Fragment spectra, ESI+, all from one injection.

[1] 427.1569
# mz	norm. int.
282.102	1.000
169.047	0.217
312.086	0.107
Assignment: Composition C18H28NaO10+; not identified further. This scan alone may not settle the call. Much of the strong signal is not assigned to this ion. Retention 7.8 min.

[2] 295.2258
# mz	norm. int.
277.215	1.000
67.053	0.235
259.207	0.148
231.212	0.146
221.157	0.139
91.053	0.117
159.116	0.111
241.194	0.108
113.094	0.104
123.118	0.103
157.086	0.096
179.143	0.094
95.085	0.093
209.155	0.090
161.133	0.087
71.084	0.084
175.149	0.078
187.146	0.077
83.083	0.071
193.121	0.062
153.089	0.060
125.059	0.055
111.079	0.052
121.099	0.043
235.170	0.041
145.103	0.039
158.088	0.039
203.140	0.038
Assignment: Composition C18H31O3+; not identified further. Retention 8.2 min.
Peaks: 67.053 C5H7+ | 95.085 C7H11+ | 125.059 C7H9O2+ (loss of C11H22O) | 157.086 C8H13O3+ (loss of C10H18) | 159.116 C12H15+ (loss of C6H16O3) | 161.133 C12H17+ (loss of C6H14O3) | 179.143 C12H19O+ (loss of C6H12O2) | 235.170 C15H23O2+ (loss of C3H8O) | 241.194 C18H25+ (loss of 3 H2O) | 277.215 C18H29O2+ (loss of H2O)

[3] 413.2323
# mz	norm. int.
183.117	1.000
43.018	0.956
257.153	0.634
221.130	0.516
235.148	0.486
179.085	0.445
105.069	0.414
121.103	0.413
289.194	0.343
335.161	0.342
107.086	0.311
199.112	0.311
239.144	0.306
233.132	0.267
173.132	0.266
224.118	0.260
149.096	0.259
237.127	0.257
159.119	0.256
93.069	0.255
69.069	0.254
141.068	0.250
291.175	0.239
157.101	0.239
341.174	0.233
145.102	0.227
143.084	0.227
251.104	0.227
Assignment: Tentative composition C25H33O5+. Retention 8.0 min.
Peaks: 43.018 C2H3O+ | 93.069 C7H9+ | 105.069 C8H9+ | 107.086 C8H11+ | 145.102 C11H13+ | 149.096 C10H13O+ | 157.101 C12H13+ | 173.132 C13H17+ | 179.085 C14H11+ | 183.117 C14H15+ | 199.112 C14H15O+ | 224.118 C16H16O+• | 233.132 C18H17+ (loss of C7H16O5) | 235.148 C18H19+ (loss of C7H14O5) | 237.127 C17H17O+ (loss of C8H16O4) | 257.153 C17H21O2+ (loss of C8H12O3) | 289.194 C22H25+ (loss of C3H8O5) | 291.175 C21H23O+ (loss of C4H10O4) | 341.174 C21H25O4+ (loss of C4H8O)

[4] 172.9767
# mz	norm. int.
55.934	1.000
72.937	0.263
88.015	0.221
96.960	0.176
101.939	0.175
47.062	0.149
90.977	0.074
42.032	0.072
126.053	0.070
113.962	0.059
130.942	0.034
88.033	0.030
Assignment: Likely inorganic or metal-containing ion. Retention 7.8 min.

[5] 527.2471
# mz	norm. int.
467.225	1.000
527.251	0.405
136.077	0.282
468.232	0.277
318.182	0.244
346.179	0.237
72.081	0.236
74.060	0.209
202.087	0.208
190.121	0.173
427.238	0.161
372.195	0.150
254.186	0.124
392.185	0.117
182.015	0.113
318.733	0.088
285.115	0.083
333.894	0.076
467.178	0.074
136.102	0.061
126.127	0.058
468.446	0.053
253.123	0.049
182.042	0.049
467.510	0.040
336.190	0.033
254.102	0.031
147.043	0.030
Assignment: Tentative composition C25H36N4NaO7+. This ion alone may not settle the call. Retention 7.3 min.
Peaks: 72.081 C4H10N+ | 74.060 C3H8NO+ | 126.127 C8H16N+ | 182.042 C6H9NNaO4+ | 190.121 C12H16NO+ | 253.123 C17H17O2+ | 254.186 C13H24N3O2+ | 285.115 C9H18N4NaO5+ | 318.182 C20H25NNaO+ | 346.179 C23H24NO2+ (loss of C2H12N3NaO5) | 372.195 C23H24N4O+• | 392.185 C24H26NO4+ (loss of CH10N3NaO3) | 467.178 C23H28N2NaO7+ (loss of C2H8N2) | 467.225 C23H32N4NaO5+ (loss of C2H4O2) | 468.232 C23H33N4NaO5+• | 527.251 C25H36N4NaO7+ (precursor)

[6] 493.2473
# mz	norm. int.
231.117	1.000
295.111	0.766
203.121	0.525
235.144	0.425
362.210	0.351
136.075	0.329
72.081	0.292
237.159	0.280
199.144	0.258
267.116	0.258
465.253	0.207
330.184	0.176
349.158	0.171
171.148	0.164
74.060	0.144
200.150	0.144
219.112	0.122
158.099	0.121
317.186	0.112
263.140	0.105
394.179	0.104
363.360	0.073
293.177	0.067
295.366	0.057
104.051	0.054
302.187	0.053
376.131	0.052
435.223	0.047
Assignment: Likely formula C24H36N4O5S ([M+H]+, ion C24H37N4O5S+). Class: Carboxylic acids and derivatives. Retention 8.0 min.
Peaks: 72.081 C4H10N+ | 74.060 C3H8NO+ | 136.075 C8H10NO+ | 158.099 C8H16NS+ | 199.144 C10H19N2O2+ | 203.121 C9H19N2OS+ | 219.112 C12H15N2O2+ | 231.117 C18H15+ | 235.144 C13H19N2O2+ | 237.159 C13H21N2O2+ | 293.177 C14H29O4S+ | 295.111 C14H19N2O3S+ (loss of C10H18N2O2) | 317.186 C18H25N2O3+ (loss of C6H12N2O2S) | 349.158 C18H25N2O3S+ (loss of C6H12N2O2) | 362.210 C16H32N3O4S+ (loss of C8H5NO) | 376.131 C18H22N3O4S+ (loss of C6H15NO) | 394.179 C19H28N3O4S+ (loss of C5H9NO) | 465.253 C23H37N4O4S+ (loss of CO)

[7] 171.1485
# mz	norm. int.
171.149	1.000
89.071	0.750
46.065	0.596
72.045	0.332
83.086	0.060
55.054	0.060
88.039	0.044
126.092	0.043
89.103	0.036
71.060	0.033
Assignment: Likely 3-Cyclohexyl-1,1-dimethylurea, CN(C)C(=O)NC1CCCCC1 (C9H18N2O, [M+H]+). Class: Organic carbonic acids and derivatives. Retention 7.7 min.
Structure candidates for C9H18N2O [M+H]+, most likely first: 3-Cyclohexyl-1,1-dimethylurea, CN(C)C(=O)NC1CCCCC1: 0.73 | not listed: 0.27
Peaks: 46.065 C2H8N+ (loss of C7H11NO) | 55.054 C4H7+ (loss of C5H12N2O) | 71.060 C3H7N2+ (loss of C6H12O) | 72.045 C3H6NO+ (loss of C6H13N) | 83.086 C6H11+ (*C1CCCCC1) | 89.071 C3H9N2O+ (loss of C6H10) | 126.092 C7H12NO+ (loss of C2H7N) | 171.149 C9H19N2O+ (precursor)

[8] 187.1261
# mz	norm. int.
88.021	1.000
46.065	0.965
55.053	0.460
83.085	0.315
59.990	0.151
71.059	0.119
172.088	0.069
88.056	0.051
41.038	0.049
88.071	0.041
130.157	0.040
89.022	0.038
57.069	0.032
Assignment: Likely 3-cyclohexyl-1,1-dimethylthiourea, CN(C)C(=S)NC1CCCCC1 (C9H18N2S, [M+H]+). Retention 7.6 min.
Structure candidates for C9H18N2S [M+H]+, most likely first: 3-cyclohexyl-1,1-dimethylthiourea, CN(C)C(=S)NC1CCCCC1: 0.77 | not listed: 0.23
Peaks: 41.038 C3H5+ (loss of C6H14N2S) | 46.065 C2H8N+ (loss of C7H11NS) | 55.053 C4H7+ (loss of C5H12N2S) | 59.990 CH2NS+ (loss of C8H17N) | 83.085 C6H11+ (*C1CCCCC1) | 88.021 C3H6NS+ (loss of C6H13N)

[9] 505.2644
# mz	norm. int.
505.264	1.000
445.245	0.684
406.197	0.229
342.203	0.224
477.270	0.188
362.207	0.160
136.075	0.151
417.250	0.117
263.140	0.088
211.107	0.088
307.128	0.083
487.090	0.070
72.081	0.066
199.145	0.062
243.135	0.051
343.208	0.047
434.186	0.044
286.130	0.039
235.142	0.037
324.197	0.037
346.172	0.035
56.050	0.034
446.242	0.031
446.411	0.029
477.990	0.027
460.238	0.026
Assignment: Tentative composition C25H37N4O7+. This scan alone may not settle the call. Retention 7.3 min.
Peaks: 56.050 C3H6N+ | 72.081 C4H10N+ | 136.075 C8H10NO+ | 211.107 C10H15N2O3+ | 263.140 C14H19N2O3+ | 307.128 C15H19N2O5+ (loss of C10H18N2O2) | 342.203 C16H28N3O5+ (loss of C9H9NO2) | 362.207 C19H28N3O4+ (loss of C6H9NO3) | 406.197 C20H28N3O6+ (loss of C5H9NO) | 417.250 C22H33N4O4+ (loss of C3H4O3) | 445.245 C23H33N4O5+ (loss of C2H4O2) | 477.270 C24H37N4O6+ (loss of CO) | 505.264 C25H37N4O7+ (precursor)

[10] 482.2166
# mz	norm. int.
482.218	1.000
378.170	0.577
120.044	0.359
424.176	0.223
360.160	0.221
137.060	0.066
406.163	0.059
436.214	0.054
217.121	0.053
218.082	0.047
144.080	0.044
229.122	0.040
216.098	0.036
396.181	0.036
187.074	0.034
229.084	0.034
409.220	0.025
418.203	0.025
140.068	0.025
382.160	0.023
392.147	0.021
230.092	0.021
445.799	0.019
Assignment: Low-mass fragments fit 144.080 C10H10N+, 137.060 C8H9O2+. Formula: undetermined. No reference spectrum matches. Retention 7.5 min.

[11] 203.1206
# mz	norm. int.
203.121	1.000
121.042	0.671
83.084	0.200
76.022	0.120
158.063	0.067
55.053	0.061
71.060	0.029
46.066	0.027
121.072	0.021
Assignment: Likely formula C9H18N2OS ([M+H]+, ion C9H19N2OS+). Retention 7.7 min.
Peaks: 55.053 C4H7+ (loss of C5H12N2OS) | 71.060 C3H7N2+ (loss of C6H12OS) | 76.022 C2H6NS+ (loss of C7H13NO) | 121.042 C3H9N2OS+ (loss of C6H10) | 158.063 C7H12NOS+ (loss of C2H7N) | 203.121 C9H19N2OS+ (precursor)

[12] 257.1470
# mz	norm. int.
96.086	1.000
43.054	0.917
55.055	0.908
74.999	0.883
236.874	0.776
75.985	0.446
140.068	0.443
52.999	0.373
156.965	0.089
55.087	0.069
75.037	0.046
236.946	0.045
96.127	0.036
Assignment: Composition C10H22N2NaO4+; not identified further. This scan alone may not settle the call. Much of the strong signal is not assigned to this ion. Retention 7.5 min.

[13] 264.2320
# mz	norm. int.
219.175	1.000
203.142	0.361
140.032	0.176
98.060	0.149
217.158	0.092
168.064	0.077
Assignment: Composition C17H30NO+; not identified further. This scan alone may not settle the call. Retention 7.2 min.

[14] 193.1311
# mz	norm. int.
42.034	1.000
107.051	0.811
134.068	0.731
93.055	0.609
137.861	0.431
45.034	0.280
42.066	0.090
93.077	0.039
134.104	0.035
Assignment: Composition C9H18N2NaO+; not identified further. This ion alone may not settle the call. Much of the strong signal is not assigned to this ion. Retention 7.7 min.

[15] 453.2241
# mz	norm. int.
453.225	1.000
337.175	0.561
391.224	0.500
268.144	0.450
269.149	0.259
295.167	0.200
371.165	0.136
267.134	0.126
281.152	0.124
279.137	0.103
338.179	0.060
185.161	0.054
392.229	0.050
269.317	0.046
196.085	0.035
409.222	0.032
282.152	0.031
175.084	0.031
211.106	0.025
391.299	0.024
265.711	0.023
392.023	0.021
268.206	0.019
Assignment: Tentative composition C22H38KO7+. This ion alone may not settle the call. Retention 7.9 min.
Peaks: 281.152 C14H26KO3+ (loss of C8H12O4) | 295.167 C15H28KO3+ (loss of C7H10O4) | 391.224 C21H36KO4+ (loss of CH2O3) | 453.225 C22H38KO7+ (precursor)

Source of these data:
Organism or sample type: Aspergillus section Flavi
Acquired on: Agilent Quadrupole Time-of-Flight LC/MS
Preparation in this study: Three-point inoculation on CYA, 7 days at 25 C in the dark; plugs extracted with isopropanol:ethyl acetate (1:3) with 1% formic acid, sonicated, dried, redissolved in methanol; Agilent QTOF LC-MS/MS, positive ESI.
Sample: time: 7 days; extract: isopropanol:ethyl acetate (1:3) with 1% formic acid; medium: Czapek yeast agar (CYA); material: agar culture plugs
Data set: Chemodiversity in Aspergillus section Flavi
